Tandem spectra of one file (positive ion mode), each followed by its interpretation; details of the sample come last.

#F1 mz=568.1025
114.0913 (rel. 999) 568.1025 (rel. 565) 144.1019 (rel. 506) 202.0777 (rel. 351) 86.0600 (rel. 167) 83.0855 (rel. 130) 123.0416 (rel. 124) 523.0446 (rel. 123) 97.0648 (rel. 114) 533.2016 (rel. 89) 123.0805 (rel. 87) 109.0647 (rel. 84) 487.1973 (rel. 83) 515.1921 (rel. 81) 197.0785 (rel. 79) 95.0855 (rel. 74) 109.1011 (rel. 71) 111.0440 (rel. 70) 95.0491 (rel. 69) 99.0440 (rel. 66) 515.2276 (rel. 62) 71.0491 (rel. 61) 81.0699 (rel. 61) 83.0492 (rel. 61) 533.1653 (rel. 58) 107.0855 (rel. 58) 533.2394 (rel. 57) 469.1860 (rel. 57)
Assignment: Losses from the precursor: C2H7N to 523.0446. Fragments with one fitting formula: 144.1019 C7H14NO2+, 114.0913 C6H12NO+, 111.0440 C6H7O2+, 109.1011 C8H13+, 109.0647 C7H9O+, 107.0855 C8H11+, 99.0440 C5H7O2+, 97.0648 C6H9O+, 95.0855 C7H11+, 95.0491 C6H7O+, 86.0600 C4H8NO+, 83.0855 C6H11+, 83.0492 C5H7O+, 81.0699 C6H9+, 71.0491 C4H7O+. Elutes at 5.8 min.

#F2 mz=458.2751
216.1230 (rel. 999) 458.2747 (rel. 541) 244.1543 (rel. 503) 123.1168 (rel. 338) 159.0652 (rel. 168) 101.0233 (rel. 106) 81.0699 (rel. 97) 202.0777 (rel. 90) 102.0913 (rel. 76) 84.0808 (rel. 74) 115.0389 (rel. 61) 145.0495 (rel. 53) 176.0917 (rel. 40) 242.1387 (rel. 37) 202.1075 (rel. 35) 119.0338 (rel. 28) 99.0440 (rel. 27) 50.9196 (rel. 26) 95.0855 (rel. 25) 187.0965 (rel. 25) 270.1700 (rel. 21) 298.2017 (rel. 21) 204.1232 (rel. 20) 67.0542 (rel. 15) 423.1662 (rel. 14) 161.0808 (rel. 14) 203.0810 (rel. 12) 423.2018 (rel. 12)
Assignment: [M+H]+ of C23H39NO8; best candidate, uncertain: CCCOC(=O)CCC(=O)OC1CC(C)(C)N(CCOC(=O)CCC(=O)OC)C(C)(C)C1. Elutes at 5.7 min.
Structure candidates for C23H39NO8 [M+H]+, most likely first: CCCOC(=O)CCC(=O)OC1CC(C)(C)N(CCOC(=O)CCC(=O)OC)C(C)(C)C1 64% | not listed 36%
Peaks: 81.0699 = C6H9+ | 84.0808 = C5H10N+ | 101.0233 = C4H5O3+ | 102.0913 = C5H12NO+ | 115.0389 = C5H7O3+ | 123.1168 = C9H15+ | 145.0495 = C6H9O4+ | 159.0652 = C7H11O4+ | 176.0917 = C7H14NO4+ | 216.1230 = C10H18NO4+ | 244.1543 = C12H22NO4+ | 458.2747 = precursor

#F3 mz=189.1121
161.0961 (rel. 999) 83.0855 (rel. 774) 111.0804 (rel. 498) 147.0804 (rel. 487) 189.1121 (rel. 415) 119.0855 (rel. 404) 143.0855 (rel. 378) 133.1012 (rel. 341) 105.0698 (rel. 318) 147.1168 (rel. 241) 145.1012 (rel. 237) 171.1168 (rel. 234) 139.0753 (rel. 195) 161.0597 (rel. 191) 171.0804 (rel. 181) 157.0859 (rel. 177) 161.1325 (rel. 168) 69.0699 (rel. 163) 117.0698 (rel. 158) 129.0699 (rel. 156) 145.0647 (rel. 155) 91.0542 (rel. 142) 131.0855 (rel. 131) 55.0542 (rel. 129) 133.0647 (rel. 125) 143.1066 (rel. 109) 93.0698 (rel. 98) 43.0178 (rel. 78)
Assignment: The ion is C9H17O4+. Another ion of the same compound would help confirm this. Elutes at 5.7 min.

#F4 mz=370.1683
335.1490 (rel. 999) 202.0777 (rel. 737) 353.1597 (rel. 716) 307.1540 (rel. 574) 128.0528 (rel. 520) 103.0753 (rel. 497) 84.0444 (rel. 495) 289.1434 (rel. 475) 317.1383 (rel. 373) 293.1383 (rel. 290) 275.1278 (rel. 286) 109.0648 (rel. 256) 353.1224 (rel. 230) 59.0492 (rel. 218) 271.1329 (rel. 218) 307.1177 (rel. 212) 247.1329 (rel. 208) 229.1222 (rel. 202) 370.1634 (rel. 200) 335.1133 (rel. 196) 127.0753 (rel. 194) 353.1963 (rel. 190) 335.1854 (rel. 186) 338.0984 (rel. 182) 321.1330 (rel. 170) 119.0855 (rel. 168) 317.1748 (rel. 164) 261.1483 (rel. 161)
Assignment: Fragments with one fitting formula: 127.0753 C7H11O2+, 119.0855 C9H11+, 109.0648 C7H9O+, 103.0753 C5H11O2+, 84.0444 C4H6NO+, 59.0492 C3H7O+. Elutes at 5.7 min.

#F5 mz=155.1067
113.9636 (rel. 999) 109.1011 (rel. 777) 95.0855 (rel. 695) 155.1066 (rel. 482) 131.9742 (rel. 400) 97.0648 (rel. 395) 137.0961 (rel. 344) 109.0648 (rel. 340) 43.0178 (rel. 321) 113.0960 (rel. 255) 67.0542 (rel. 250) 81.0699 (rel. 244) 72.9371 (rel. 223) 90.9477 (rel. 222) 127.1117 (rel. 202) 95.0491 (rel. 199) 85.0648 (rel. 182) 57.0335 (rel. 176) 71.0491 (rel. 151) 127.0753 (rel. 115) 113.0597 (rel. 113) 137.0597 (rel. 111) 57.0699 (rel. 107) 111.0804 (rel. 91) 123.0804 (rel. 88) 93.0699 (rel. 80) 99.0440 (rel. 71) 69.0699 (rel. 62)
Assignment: Ion C9H15O2+, likely [M+H]+ of C9H14O2; structure open. Elutes at 5.9 min.
Peaks: 43.0178 = C2H3O+ | 57.0335 = C3H5O+ | 57.0699 = C4H9+ | 67.0542 = C5H7+ | 69.0699 = C5H9+ | 71.0491 = C4H7O+ | 81.0699 = C6H9+ | 85.0648 = C5H9O+ | 93.0699 = C7H9+ | 95.0491 = C6H7O+ | 95.0855 = C7H11+ | 97.0648 = C6H9O+ | 99.0440 = C5H7O2+ | 109.0648 = C7H9O+ | 109.1011 = C8H13+ | 111.0804 = C7H11O+ | 113.0597 = C6H9O2+ | 113.0960 = C7H13O+ | 127.0753 = C7H11O2+ | 127.1117 = C8H15O+ | 155.1066 = precursor

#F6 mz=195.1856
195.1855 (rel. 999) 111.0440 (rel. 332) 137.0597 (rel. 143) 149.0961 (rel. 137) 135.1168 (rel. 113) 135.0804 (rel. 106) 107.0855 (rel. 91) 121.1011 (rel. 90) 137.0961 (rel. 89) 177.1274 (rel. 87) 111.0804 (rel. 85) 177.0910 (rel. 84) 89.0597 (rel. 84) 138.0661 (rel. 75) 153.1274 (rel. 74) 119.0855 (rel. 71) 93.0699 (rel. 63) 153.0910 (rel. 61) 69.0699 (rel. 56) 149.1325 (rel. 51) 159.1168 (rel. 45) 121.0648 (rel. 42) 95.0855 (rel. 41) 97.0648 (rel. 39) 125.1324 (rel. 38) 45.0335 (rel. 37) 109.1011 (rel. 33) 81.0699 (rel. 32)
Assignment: Fragments with one fitting formula: 149.1325 C11H17+, 135.1168 C10H15+, 125.1324 C9H17+, 109.1011 C8H13+, 107.0855 C8H11+, 95.0855 C7H11+, 93.0699 C7H9+, 81.0699 C6H9+, 69.0699 C5H9+. Elutes at 5.5 min.

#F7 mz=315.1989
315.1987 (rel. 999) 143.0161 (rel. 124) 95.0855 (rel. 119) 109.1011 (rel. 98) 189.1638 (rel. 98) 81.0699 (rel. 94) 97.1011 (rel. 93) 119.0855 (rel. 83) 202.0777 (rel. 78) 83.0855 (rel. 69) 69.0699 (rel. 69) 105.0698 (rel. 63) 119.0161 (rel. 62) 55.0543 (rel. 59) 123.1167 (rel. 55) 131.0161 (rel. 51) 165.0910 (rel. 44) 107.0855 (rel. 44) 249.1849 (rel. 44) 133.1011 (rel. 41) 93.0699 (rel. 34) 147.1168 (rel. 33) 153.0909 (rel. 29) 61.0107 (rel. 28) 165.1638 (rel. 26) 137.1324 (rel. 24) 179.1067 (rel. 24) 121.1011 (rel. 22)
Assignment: Formula candidates: C17H31O3S+ (95% of fragment height). Fragments with one fitting formula: 165.1638 C12H21+, 153.0909 C9H13O2+, 137.1324 C10H17+, 123.1167 C9H15+, 109.1011 C8H13+, 107.0855 C8H11+, 105.0698 C8H9+, 97.1011 C7H13+, 95.0855 C7H11+, 93.0699 C7H9+, 83.0855 C6H11+, 81.0699 C6H9+, 69.0699 C5H9+, 55.0543 C4H7+. Elutes at 5.6 min.

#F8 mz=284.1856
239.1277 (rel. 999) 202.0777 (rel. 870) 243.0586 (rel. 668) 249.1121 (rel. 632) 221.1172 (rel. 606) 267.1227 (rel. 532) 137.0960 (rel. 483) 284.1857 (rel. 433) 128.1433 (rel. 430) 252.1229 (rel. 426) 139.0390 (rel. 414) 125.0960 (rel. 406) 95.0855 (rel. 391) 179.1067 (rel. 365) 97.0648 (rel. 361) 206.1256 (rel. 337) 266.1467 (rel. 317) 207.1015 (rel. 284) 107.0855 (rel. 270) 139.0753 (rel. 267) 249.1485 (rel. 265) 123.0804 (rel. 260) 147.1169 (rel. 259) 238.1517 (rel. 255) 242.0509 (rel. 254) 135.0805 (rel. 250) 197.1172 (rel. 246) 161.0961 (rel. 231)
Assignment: Best ion formula, uncertain: C15H26NO4+. Elutes at 5.8 min.
Peaks: 95.0855 = C7H11+ | 97.0648 = C6H9O+ | 107.0855 = C8H11+ | 125.0960 = C8H13O+ | 135.0805 = C9H11O+ | 139.0390 = C7H7O3+ | 139.0753 = C8H11O2+ | 147.1169 = C11H15+ | 179.1067 = C11H15O2+ | 197.1172 = C11H17O3+ | 207.1015 = C12H15O3+ | 221.1172 = C13H17O3+ | 239.1277 = C13H19O4+ | 249.1485 = C15H21O3+ | 284.1857 = precursor

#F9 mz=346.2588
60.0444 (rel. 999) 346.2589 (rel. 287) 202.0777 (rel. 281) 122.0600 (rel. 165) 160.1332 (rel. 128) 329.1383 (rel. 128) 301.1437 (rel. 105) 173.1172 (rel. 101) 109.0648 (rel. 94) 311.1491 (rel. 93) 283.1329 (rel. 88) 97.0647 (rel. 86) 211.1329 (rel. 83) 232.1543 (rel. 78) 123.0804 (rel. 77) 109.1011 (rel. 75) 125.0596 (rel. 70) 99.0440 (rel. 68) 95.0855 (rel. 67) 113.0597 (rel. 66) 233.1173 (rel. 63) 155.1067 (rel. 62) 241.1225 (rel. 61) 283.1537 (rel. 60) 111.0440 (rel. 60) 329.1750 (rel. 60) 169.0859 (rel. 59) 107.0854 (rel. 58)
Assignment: Best ion formula, uncertain: C18H36NO5+. Elutes at 5.6 min.
Peaks: 60.0444 = C2H6NO+ | 95.0855 = C7H11+ | 97.0647 = C6H9O+ | 99.0440 = C5H7O2+ | 107.0854 = C8H11+ | 109.0648 = C7H9O+ | 109.1011 = C8H13+ | 111.0440 = C6H7O2+ | 113.0597 = C6H9O2+ | 122.0600 = C7H8NO+ | 125.0596 = C7H9O2+ | 155.1067 = C9H15O2+ | 160.1332 = C8H18NO2+ | 169.0859 = C9H13O3+ | 173.1172 = C9H17O3+ | 232.1543 = C11H22NO4+ | 346.2589 = precursor

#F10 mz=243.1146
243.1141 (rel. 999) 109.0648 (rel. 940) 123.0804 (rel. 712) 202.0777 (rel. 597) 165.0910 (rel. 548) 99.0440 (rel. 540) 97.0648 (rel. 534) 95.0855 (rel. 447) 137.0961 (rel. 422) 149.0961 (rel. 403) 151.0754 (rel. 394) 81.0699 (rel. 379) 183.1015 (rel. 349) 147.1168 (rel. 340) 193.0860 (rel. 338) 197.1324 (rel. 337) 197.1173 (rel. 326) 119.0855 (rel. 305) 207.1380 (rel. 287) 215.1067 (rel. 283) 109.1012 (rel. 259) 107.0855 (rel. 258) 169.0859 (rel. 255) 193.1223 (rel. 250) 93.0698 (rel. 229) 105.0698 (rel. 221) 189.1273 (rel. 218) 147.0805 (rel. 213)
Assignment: Best ion formula, uncertain: C13H20ClO2+. The call may need more than this one scan. Elutes at 5.8 min.
Peaks: 81.0699 = C6H9+ | 93.0698 = C7H9+ | 95.0855 = C7H11+ | 97.0648 = C6H9O+ | 99.0440 = C5H7O2+ | 105.0698 = C8H9+ | 107.0855 = C8H11+ | 109.0648 = C7H9O+ | 109.1012 = C8H13+ | 119.0855 = C9H11+ | 147.0805 = C10H11O+ | 147.1168 = C11H15+ | 149.0961 = C10H13O+ | 151.0754 = C9H11O2+ | 165.0910 = C10H13O2+ | 189.1273 = C13H17O+ | 193.1223 = C12H17O2+ | 207.1380 = C13H19O2+ | 243.1141 = precursor

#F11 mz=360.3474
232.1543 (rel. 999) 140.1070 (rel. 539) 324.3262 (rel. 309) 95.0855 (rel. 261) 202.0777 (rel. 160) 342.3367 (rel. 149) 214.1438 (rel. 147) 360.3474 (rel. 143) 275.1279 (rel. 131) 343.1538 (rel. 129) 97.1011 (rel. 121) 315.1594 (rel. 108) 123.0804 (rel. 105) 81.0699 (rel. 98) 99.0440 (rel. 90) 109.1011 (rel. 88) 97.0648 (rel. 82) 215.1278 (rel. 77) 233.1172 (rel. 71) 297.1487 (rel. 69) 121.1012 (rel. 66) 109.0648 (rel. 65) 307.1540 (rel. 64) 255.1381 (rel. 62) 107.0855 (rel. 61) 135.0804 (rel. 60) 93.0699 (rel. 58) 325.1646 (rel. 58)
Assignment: Losses from the precursor: H2O to 342.3367, 2 H2O to 324.3262. Fragments with one fitting formula: 140.1070 C8H14NO+, 135.0804 C9H11O+, 109.1011 C8H13+, 109.0648 C7H9O+, 107.0855 C8H11+, 99.0440 C5H7O2+, 97.1011 C7H13+, 97.0648 C6H9O+, 95.0855 C7H11+, 93.0699 C7H9+, 81.0699 C6H9+. Elutes at 5.8 min.

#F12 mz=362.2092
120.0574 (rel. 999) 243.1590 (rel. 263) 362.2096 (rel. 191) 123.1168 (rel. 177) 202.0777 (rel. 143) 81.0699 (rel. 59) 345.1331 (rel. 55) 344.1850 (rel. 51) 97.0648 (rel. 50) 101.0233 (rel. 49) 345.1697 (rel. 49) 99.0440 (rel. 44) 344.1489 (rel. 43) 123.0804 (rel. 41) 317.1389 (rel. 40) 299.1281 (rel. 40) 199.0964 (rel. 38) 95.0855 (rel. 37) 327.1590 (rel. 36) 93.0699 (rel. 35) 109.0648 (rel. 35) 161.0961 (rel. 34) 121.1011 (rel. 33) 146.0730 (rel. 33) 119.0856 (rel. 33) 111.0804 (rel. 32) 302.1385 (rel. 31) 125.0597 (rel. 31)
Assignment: Formula candidates: C17H33NO5P+ (81% of fragment height). Fragments with one fitting formula: 123.1168 C9H15+, 81.0699 C6H9+. Elutes at 5.5 min.

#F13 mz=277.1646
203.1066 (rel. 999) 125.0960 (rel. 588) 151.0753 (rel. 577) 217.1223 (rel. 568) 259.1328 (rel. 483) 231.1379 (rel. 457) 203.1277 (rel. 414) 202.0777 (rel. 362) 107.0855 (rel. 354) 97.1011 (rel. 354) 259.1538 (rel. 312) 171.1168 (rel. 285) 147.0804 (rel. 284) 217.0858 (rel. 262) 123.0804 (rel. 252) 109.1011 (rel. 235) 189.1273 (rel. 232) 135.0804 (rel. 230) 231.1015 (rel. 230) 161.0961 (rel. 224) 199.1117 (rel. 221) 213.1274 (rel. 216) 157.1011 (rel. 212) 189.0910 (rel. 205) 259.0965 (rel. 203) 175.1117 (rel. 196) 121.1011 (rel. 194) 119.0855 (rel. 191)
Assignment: Best ion formula, uncertain: C13H25O6+. Elutes at 6.0 min.
Structure candidates for C13H24O6 [M+H]+, most likely first: bis(2-hydroxyethyl) nonanedioate, O=C(CCCCCCCC(=O)OCCO)OCCO 15% | 9-[2-(2-hydroxyethoxy)ethoxy]-9-oxononanoic acid, O=C(O)CCCCCCCC(=O)OCCOCCO 6% | not listed 79%
Peaks: 97.1011 = C7H13+ | 107.0855 = C8H11+ | 109.1011 = C8H13+ | 119.0855 = C9H11+ | 125.0960 = C8H13O+ | 135.0804 = C9H11O+ | 147.0804 = C10H11O+ | 151.0753 = C9H11O2+ | 157.1011 = C12H13+ | 161.0961 = C11H13O+ | 175.1117 = C12H15O+ | 189.0910 = C12H13O2+ | 203.1277 = C10H19O4+ | 259.1538 = C13H23O5+

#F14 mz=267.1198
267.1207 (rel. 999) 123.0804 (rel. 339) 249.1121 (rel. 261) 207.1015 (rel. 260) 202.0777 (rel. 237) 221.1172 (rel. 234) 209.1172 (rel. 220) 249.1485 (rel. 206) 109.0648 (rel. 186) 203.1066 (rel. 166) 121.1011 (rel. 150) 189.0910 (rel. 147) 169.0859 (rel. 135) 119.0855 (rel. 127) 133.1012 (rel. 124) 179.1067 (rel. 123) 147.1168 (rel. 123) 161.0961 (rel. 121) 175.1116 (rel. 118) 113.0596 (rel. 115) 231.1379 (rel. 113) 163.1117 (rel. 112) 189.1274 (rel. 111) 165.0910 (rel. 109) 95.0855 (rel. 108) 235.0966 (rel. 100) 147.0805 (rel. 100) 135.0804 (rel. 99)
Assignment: Best ion formula, uncertain: C12H20NaO5+. Another ion of the same compound would help confirm this. Elutes at 5.5 min.
Peaks: 95.0855 = C7H11+ | 109.0648 = C7H9O+ | 113.0596 = C6H9O2+ | 119.0855 = C9H11+ | 133.1012 = C10H13+ | 135.0804 = C9H11O+ | 147.0805 = C10H11O+ | 147.1168 = C11H15+ | 161.0961 = C11H13O+ | 163.1117 = C11H15O+ | 165.0910 = C10H13O2+ | 169.0859 = C9H13O3+ | 175.1116 = C12H15O+ | 179.1067 = C11H15O2+ | 189.0910 = C12H13O2+ | 207.1015 = C12H15O3+ | 209.1172 = C12H17O3+ | 267.1207 = precursor

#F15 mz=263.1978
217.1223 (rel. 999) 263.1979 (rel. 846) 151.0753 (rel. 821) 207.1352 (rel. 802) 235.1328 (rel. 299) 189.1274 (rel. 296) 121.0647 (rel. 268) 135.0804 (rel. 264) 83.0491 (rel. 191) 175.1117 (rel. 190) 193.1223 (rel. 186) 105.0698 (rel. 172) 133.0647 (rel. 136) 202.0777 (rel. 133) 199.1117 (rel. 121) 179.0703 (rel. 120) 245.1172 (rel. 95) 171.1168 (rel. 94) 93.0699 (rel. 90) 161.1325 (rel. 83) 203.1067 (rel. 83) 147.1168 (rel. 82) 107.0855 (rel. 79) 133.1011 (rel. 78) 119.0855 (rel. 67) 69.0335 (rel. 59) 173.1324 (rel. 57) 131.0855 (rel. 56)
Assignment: Losses from the precursor: C4H8 to 207.1352. Fragments with one fitting formula: 83.0491 C5H7O+, 69.0335 C4H5O+. Elutes at 5.9 min.

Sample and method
Acquired on: Orbitrap Exploris 120
Preparation in this study: Positive mode LC-MS/MS on an Orbitrap Exploris 120, data-dependent MS2 acquisition.
Material: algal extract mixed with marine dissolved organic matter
Method: positive mode, MS2, Orbitrap Exploris 120
Data set: DOM Interlab LCMS Study - Lab 19
